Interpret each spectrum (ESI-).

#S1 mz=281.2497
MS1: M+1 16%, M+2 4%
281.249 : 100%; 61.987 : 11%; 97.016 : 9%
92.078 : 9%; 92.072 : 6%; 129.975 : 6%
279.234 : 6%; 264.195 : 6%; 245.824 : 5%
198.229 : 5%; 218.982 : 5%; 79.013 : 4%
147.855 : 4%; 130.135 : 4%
Tentative composition C18H33O2-. Possibly formed in the source. Retention time: 889 s. Collision energy 24.

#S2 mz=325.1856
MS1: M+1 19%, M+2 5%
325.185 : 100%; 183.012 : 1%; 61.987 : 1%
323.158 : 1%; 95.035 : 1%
Composition C18H29O3S-; not identified further. A better scan would help confirm this. Retention time: 889 s. Collision energy 24.

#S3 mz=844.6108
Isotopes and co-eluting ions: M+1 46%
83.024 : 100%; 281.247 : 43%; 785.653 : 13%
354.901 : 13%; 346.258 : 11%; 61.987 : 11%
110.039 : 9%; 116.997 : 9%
Composition C46H87NO10P-; not identified further. A better scan would help confirm this. Retention time: 888 s. Collision energy 24.

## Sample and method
Species: Homo sapiens
Instrument: Thermo Q Exactive Orbitrap
Preparation in this study: Cells extracted with cold methanol (2e6 cells/mL), 30 min at -20C, clarified by centrifugation. Reversed-phase UPLC HSS T3, Q Exactive Orbitrap, top10 DDA, positive and negative modes; LipidSearch.
Strain: mobilized peripheral blood CD34+ cells
Material: cultured cells
Sample: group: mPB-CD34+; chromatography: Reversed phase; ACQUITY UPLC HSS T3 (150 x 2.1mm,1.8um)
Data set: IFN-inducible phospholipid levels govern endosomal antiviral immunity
